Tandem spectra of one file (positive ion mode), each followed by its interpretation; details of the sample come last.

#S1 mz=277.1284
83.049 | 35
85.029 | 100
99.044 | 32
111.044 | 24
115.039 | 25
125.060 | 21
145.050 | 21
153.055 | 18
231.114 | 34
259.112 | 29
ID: Small ions: 145.050 C6H9O4+, 125.060 C7H9O2+, 115.039 C5H7O3+, 111.044 C6H7O2+, 99.044 C5H7O2+, 85.029 C4H5O2+, 83.049 C5H7O+. Retention time: 144 s.

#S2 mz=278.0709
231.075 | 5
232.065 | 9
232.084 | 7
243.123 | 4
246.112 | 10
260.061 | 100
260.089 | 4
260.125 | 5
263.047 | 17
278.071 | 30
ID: Tentative composition C11H12N5O2S+. Confidence 0.63. Retention time: 238 s.
Annotated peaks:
  232.065 C10H10N5S+ (loss of CH2O2)
  232.084 C10H10N5O2+ (loss of CH2S)
  260.061 C11H10N5OS+ (loss of H2O)
  263.047 C10H9N5O2S+•
  278.071 C11H12N5O2S+ (precursor)

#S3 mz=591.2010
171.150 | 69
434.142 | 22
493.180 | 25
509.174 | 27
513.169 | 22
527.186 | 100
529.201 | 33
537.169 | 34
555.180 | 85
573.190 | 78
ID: Mass differences fit H2O to 573.190, 2 H2O to 555.180, 3 H2O to 537.169, CH2O2 + H2O to 527.186. Tentative formulas, best first: C22H36N2NaO15+ (score 0.78, explains 100%); C28H35N2O10S+ (score 0.19, explains 96%). Top candidate: [M+Na]+ of C22H36N2O15. If C22H36N2NaO15+: assigned ions: 573.190 C22H34N2NaO14+, 529.201 C21H34N2NaO12+, 527.186 C21H32N2NaO12+, 513.169 C20H30N2NaO12+, 171.150 C9H19N2O+. Retention time: 337 s.

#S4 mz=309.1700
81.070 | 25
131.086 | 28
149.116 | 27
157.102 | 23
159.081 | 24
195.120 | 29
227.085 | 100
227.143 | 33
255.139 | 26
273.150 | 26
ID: C17H25O5+; most likely C17H24O5 as [M+H]+. No structure assigned. Confidence 0.85. Retention time: 349 s.
Annotated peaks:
  81.070 C6H9+
  131.086 C10H11+
  157.102 C12H13+
  159.081 C11H11O+
  227.143 C16H19O+ (loss of CH6O4)
  255.139 C17H19O2+ (loss of 3 H2O)
  273.150 C17H21O3+ (loss of 2 H2O)

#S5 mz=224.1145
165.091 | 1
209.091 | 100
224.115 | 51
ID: C9H14N5O2+; most likely C9H13N5O2 as [M+H]+. No structure assigned. Confidence 0.83. Retention time: 350 s.
Annotated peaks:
  209.091 C8H11N5O2+•
  224.115 C9H14N5O2+ (precursor)

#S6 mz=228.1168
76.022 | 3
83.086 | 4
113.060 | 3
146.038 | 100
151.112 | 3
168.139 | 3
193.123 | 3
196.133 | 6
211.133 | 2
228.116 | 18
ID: Tentative formulas, best first: C10H18N3OS+ (score 0.70, explains 67%). Top candidate: [M+H]+ of C10H17N3OS. If C10H18N3OS+: fragment formulas: 146.038 C4H8N3OS+, 83.086 C6H11+. Retention time: 389 s.

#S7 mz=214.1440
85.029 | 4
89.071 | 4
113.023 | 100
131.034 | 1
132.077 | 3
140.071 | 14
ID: C11H20NO3+; most likely C11H19NO3 as [M+H]+. No structure assigned. Confidence 0.86. Retention time: 398 s.
Annotated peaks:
  85.029 C4H5O2+
  113.023 C5H5O3+
  140.071 C7H10NO2+ (loss of C4H10O)

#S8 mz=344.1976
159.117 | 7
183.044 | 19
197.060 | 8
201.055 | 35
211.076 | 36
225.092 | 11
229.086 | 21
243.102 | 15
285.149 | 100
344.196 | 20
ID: Tentative formulas, best first: C19H26N3O3+ (score 0.79, explains 91%). Top candidate: [M+H]+ of C19H25N3O3. If C19H26N3O3+: fragments: 285.149 C18H21O3+, 243.102 C15H15O3+, 229.086 C14H13O3+, 225.092 C15H13O2+, 211.076 C14H11O2+, 201.055 C12H9O3+, 197.060 C13H9O2+, 183.044 C12H7O2+, 159.117 C12H15+. Retention time: 407 s.

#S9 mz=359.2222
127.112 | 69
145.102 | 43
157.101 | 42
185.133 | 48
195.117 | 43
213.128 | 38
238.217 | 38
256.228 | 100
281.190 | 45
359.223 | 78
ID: The ion is C22H31O4+. Confidence 1.00. Retention time: 422 s.
Annotated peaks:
  127.112 C8H15O+
  145.102 C11H13+
  157.101 C12H13+
  185.133 C14H17+
  195.117 C15H15+
  213.128 C15H17O+
  281.190 C20H25O+ (loss of C2H6O3)
  359.223 C22H31O4+ (precursor)

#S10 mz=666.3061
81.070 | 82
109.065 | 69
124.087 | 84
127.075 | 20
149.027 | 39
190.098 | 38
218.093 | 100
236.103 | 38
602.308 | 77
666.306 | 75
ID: Small ions: 127.075 C7H11O2+, 124.087 C6H10N3+, 109.065 C7H9O+, 81.070 C6H9+. Tentative formulas, best first: C32H48N3O10S+ (score 0.35, explains 100%). Retention time: 507 s.

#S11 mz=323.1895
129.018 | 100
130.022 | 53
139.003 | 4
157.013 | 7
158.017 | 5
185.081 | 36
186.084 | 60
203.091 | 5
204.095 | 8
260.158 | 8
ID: Tentative composition C14H28NO7+. The selected precursor is its M+1 isotope peak. Retention time: 522 s.

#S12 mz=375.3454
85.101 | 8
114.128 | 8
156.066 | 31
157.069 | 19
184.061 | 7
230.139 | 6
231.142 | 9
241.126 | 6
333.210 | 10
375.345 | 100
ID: Tentative composition C25H44NO+. The selected precursor is its M+1 isotope peak. Retention time: 588 s.

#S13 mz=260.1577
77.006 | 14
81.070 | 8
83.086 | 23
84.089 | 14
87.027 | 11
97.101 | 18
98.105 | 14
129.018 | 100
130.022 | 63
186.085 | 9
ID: C13H23O5+; most likely C13H22O5 as [M+H]+. No structure assigned. The selected precursor is its M+1 isotope peak. Confidence 0.84. Retention time: 639 s.

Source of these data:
Source given for the study: environmental samples
Mass spectrometer: Q Exactive
Study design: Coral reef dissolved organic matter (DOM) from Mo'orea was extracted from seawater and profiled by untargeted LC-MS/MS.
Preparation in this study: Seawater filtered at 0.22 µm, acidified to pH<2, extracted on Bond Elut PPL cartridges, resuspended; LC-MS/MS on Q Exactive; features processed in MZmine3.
Material: seawater DOM (PPL extract)
Setting: coral reef, Mo'orea
Method: Q Exactive LC-MS/MS, PPL extract
Title: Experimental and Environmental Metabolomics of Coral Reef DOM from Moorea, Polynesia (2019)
